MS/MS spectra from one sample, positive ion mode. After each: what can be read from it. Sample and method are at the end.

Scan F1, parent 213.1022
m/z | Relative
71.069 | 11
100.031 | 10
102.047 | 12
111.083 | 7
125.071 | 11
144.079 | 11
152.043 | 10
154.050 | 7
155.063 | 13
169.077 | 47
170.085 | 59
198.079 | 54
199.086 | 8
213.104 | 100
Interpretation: Likely Harmine, COc1ccc2c(c1)[nH]c1c(C)nccc12 (C13H12N2O, [M+H]+). Likely class: Harmala alkaloids. (p = 0.84). Elutes at 17.4 min.
Peak assignments: 102.047 C8H6+•; 125.071 C6H9N2O+ (loss of C7H4); 169.077 C11H9N2+ (loss of C2H4O); 198.079 C12H10N2O+•; 199.086 C12H11N2O+ (loss of CH2); 213.104 precursor
Chance of each structure for C13H12N2O [M+H]+: Harmine, COc1ccc2c(c1)[nH]c1c(C)nccc12 (84%); none of these (16%)

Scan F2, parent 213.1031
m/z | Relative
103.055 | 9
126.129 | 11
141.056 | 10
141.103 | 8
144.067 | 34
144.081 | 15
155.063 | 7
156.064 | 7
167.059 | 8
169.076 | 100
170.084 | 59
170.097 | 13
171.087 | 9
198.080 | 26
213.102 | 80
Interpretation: Likely Harmine, COc1ccc2c(c1)[nH]c1c(C)nccc12 (C13H12N2O, [M+H]+). Likely class: Harmala alkaloids. (p = 0.85). Elutes at 17.4 min.
Peak assignments: 103.055 C8H7+; 144.081 C10H10N+ (loss of C3H3NO); 169.076 C11H9N2+ (loss of C2H4O); 170.084 C11H10N2+•; 170.097 C12H12N+ (loss of HNCO); 213.102 precursor
Chance of each structure for C13H12N2O [M+H]+: Harmine, COc1ccc2c(c1)[nH]c1c(C)nccc12 (85%); none of these (15%)

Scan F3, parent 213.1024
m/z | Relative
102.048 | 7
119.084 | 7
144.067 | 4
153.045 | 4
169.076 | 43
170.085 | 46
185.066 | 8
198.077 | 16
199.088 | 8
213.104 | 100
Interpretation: [M+H]+ of C13H12N2O; best candidate, uncertain: Harmine, COc1ccc2c(c1)[nH]c1c(C)nccc12. This scan alone may not settle the call. (p = 0.63). Elutes at 17.4 min.
Peak assignments: 169.076 C11H9N2+ (loss of C2H4O); 170.085 C11H10N2+•; 213.104 precursor
Chance of each structure for C13H12N2O [M+H]+: Harmine, COc1ccc2c(c1)[nH]c1c(C)nccc12 (63%); 4-Methoxy-1-methyl-9h-pyrido[3,4-b]indole, COc1cnc(C)c2[nH]c3ccccc3c12 (11%); 6-Methoxyharman, COc1ccc2[nH]c3c(C)nccc3c2c1 (7%); none of these (19%)

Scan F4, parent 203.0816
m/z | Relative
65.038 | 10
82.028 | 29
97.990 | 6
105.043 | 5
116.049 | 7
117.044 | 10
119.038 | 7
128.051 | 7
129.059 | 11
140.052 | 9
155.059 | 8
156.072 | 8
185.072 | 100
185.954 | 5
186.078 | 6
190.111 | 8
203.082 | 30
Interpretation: Likely Vasicinone, O=c1c2ccccc2nc2n1CCC2O (C11H10N2O2, [M+H]+). This scan alone may not settle the call. (p = 0.78). Elutes at 17.4 min.
Peak assignments: 65.038 C5H5+; 82.028 C4H4NO+; 116.049 C8H6N+ (loss of C3H5NO2); 185.072 C11H9N2O+ (loss of H2O); 203.082 precursor
Chance of each structure for C11H10N2O2 [M+H]+: Vasicinone, O=c1c2ccccc2nc2n1CCC2O (78%); none of these (22%)

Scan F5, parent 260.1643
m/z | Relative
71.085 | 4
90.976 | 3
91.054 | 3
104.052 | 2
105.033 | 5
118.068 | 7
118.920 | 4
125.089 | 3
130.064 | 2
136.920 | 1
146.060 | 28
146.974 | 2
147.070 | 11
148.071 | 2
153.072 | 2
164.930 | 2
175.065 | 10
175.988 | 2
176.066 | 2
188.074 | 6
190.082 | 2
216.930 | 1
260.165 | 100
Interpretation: [M+H]+ of C16H21NO2; best candidate, uncertain: 2-heptyl-3-hydroxy-4(1H)-Quinolone, CCCCCCCc1nc2ccccc2c(O)c1O. Likely class: Quinolines and derivatives. This scan alone may not settle the call. (p = 0.66). Elutes at 17.5 min.
Peak assignments: 71.085 C5H11+; 91.054 C7H7+; 105.033 C7H5O+; 146.060 C9H8NO+; 260.165 precursor
Chance of each structure for C16H21NO2 [M+H]+: 2-heptyl-3-hydroxy-4(1H)-Quinolone, CCCCCCCc1nc2ccccc2c(O)c1O (66%); none of these (34%)

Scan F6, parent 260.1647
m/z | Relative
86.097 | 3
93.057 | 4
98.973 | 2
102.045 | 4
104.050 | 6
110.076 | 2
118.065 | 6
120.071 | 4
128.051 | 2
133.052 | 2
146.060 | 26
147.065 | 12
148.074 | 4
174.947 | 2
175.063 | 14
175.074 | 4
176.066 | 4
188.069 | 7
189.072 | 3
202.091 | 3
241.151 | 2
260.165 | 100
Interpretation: [M+H]+ of C16H21NO2; best candidate, uncertain: 2-heptyl-3-hydroxy-4(1H)-Quinolone, CCCCCCCc1nc2ccccc2c(O)c1O. Likely class: Quinolines and derivatives. This scan alone may not settle the call. (p = 0.66). Elutes at 17.5 min.
Peak assignments: 86.097 C5H12N+; 93.057 C6H7N+•; 104.050 C7H6N+; 118.065 C8H8N+; 146.060 C9H8NO+; 175.063 C10H9NO2+•; 260.165 precursor
Chance of each structure for C16H21NO2 [M+H]+: 2-heptyl-3-hydroxy-4(1H)-Quinolone, CCCCCCCc1nc2ccccc2c(O)c1O (66%); none of these (34%)

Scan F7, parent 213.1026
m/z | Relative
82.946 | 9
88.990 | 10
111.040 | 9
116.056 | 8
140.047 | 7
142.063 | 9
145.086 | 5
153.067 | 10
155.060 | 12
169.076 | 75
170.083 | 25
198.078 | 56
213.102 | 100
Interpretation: Ion C13H13N2O+, likely [M+H]+ of C13H12N2O; structure open. This scan alone may not settle the call. (p = 0.85). Elutes at 17.5 min.
Peak assignments: 155.060 C10H7N2+ (loss of C3H6O); 169.076 C11H9N2+ (loss of C2H4O); 198.078 C12H10N2O+•; 213.102 precursor
Chance of each structure for C13H12N2O [M+H]+: Harmine, COc1ccc2c(c1)[nH]c1c(C)nccc12 (26%); 6-Methoxyharman, COc1ccc2[nH]c3c(C)nccc3c2c1 (11%); 1-ethyl-9H-pyrido[3,4-b]indol-8-ol, CCc1nccc2c1[nH]c1c(O)cccc12 (3%); none of these (60%)

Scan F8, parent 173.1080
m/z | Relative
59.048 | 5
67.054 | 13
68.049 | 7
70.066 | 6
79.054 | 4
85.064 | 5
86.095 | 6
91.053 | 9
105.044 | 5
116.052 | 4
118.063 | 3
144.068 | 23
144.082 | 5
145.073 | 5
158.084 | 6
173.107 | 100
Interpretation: Ion formula C11H13N2+; adduct and structure open. This scan alone may not settle the call. (p = 0.91). Elutes at 17.6 min.
Peak assignments: 67.054 C5H7+; 68.049 C4H6N+; 70.066 C4H8N+; 79.054 C6H7+ (loss of C5H6N2); 91.053 C7H7+ (loss of C4H6N2); 105.044 C6H5N2+ (loss of C5H8); 144.068 C9H8N2+•; 144.082 C10H10N+ (loss of CH3N); 158.084 C10H10N2+•; 173.107 precursor

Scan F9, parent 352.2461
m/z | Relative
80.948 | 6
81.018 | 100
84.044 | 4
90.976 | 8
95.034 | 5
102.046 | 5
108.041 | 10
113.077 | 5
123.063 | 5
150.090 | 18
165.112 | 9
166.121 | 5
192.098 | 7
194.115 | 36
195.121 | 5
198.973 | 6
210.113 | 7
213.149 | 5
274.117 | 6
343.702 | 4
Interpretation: Ion C18H35NNaO4+, likely [M+Na]+ of C18H35NO4; structure open. (p = 0.74). Elutes at 17.6 min.
Peak assignments: 81.018 CH5O4+; 84.044 C4H6NO+; 95.034 C2H7O4+; 150.090 C7H13NNaO+; 165.112 C7H17O4+; 166.121 C8H17NNaO+; 194.115 C9H17NNaO2+; 213.149 C12H21O3+
Chance of each structure for C18H35NO4 [M+Na]+: CCCCCCCCC1OOC(CCCCCCCC(N)=O)O1 (in silico) (19%); none of these (81%)

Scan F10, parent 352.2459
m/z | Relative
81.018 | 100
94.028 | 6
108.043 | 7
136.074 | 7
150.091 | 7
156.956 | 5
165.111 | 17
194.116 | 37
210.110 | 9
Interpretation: Ion C18H35NNaO4+, likely [M+Na]+ of C18H35NO4; structure open. (p = 0.75). Elutes at 17.6 min.
Peak assignments: 81.018 CH5O4+; 94.028 C5H4NO+; 108.043 C4H7NNaO+; 136.074 C6H11NNaO+; 150.091 C9H12NO+; 194.116 C9H17NNaO2+; 210.110 C9H17NNaO3+
Chance of each structure for C18H35NO4 [M+Na]+: CCCCCCCCC1OOC(CCCCCCCC(N)=O)O1 (in silico) (19%); none of these (81%)

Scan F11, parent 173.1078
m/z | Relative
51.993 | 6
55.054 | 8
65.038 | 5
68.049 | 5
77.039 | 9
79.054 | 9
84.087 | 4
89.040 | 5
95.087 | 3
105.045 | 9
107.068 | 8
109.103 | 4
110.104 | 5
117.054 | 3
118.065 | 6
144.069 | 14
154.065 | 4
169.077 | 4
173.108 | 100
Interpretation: Best ion formula, uncertain: C11H13N2+. (p = 0.66). Elutes at 17.6 min.
Peak assignments: 55.054 C4H7+; 65.038 C5H5+; 68.049 C4H6N+; 77.039 C6H5+ (loss of C5H8N2); 79.054 C6H7+ (loss of C5H6N2); 89.040 C7H5+ (loss of C4H8N2); 95.087 C7H11+ (loss of C4H2N2); 105.045 C6H5N2+ (loss of C5H8); 118.065 C8H8N+ (loss of C3H5N); 144.069 C9H8N2+•; 173.108 precursor

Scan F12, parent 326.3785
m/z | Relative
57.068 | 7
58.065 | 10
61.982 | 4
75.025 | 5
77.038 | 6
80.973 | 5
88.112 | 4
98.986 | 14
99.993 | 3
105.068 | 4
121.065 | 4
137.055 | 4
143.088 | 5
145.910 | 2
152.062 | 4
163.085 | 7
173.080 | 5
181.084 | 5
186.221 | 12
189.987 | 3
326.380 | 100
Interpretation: Best ion formula, uncertain: C22H48N+. Elutes at 17.6 min.

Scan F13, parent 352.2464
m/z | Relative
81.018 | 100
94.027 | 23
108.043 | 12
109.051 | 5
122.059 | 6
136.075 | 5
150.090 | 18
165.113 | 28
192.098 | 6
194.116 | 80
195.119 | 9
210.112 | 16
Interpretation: Ion C18H35NNaO4+, likely [M+Na]+ of C18H35NO4; structure open. (p = 0.76). Elutes at 17.6 min.
Peak assignments: 81.018 CH5O4+; 94.027 C3H5NNaO+; 108.043 C4H7NNaO+; 109.051 C3H9O4+; 150.090 C7H13NNaO+; 165.113 C7H17O4+; 194.116 C9H17NNaO2+
Chance of each structure for C18H35NO4 [M+Na]+: CCCCCCCCC1OOC(CCCCCCCC(N)=O)O1 (in silico) (19%); none of these (81%)

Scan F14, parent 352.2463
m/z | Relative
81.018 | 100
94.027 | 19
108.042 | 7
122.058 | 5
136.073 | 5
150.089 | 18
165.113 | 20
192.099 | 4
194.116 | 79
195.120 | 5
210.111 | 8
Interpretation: Ion C18H35NNaO4+, likely [M+Na]+ of C18H35NO4; structure open. (p = 0.77). Elutes at 17.6 min.
Peak assignments: 81.018 CH5O4+; 94.027 C3H5NNaO+; 108.042 C4H7NNaO+; 122.058 C5H9NNaO+; 136.073 C6H11NNaO+; 150.089 C7H13NNaO+; 165.113 C7H17O4+; 192.099 C9H15NNaO2+; 194.116 C9H17NNaO2+; 210.111 C9H17NNaO3+
Chance of each structure for C18H35NO4 [M+Na]+: CCCCCCCCC1OOC(CCCCCCCC(N)=O)O1 (in silico) (19%); none of these (81%)

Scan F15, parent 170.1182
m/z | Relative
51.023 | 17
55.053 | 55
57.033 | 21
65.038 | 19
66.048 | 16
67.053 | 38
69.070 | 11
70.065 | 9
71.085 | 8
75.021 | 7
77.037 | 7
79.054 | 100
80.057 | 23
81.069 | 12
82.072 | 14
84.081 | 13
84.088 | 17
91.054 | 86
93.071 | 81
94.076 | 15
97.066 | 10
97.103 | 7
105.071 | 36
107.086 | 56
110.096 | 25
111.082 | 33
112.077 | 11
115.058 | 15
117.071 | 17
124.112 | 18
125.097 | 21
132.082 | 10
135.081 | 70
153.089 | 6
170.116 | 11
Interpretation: Ion C9H16NO2+, likely [M+H]+ of C9H15NO2; structure open. (p = 0.78). Elutes at 17.6 min.
Peak assignments: 51.023 C4H3+; 55.053 C4H7+; 57.033 C3H5O+; 65.038 C5H5+; 69.070 C5H9+; 70.065 C4H8N+; 71.085 C5H11+ (loss of C4H5NO2); 79.054 C6H7+ (loss of C3H9NO2); 81.069 C6H9+ (loss of C3H7NO2); 84.081 C5H10N+ (loss of C4H6O2); 91.054 C7H7+ (loss of C2H9NO2); 93.071 C7H9+ (loss of C2H7NO2); 105.071 C8H9+ (loss of CH7NO2); 107.086 C8H11+ (loss of CH5NO2); 110.096 C7H12N+ (loss of C2H4O2); 124.112 C8H14N+ (loss of CH2O2); 125.097 C8H13O+ (loss of CH3NO); 135.081 C9H11O+ (loss of H2O + NH3)

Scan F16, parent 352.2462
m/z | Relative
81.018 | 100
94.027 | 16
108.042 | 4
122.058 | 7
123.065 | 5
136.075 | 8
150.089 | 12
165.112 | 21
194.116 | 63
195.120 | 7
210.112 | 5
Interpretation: Ion C18H35NNaO4+, likely [M+Na]+ of C18H35NO4; structure open. (p = 0.77). Elutes at 17.6 min.
Peak assignments: 81.018 CH5O4+; 94.027 C3H5NNaO+; 108.042 C4H7NNaO+; 122.058 C5H9NNaO+; 123.065 C4H11O4+; 136.075 C8H10NO+; 150.089 C7H13NNaO+; 165.112 C7H17O4+; 194.116 C9H17NNaO2+
Chance of each structure for C18H35NO4 [M+Na]+: CCCCCCCCC1OOC(CCCCCCCC(N)=O)O1 (in silico) (19%); none of these (81%)

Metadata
Sample origin: Pseudomonas aeruginosa
MS platform: timsTOF Pro
Preparation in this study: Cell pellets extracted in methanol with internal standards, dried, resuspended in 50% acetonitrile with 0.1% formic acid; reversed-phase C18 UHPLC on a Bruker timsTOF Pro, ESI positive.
Sample metadata: strain: isolate CH4591; extract: methanol; medium: LB medium; method: reversed-phase C18 LC-MS, ESI positive, timsTOF Pro; material: bacterial cell pellet; time: grown to OD600 about 2
Study: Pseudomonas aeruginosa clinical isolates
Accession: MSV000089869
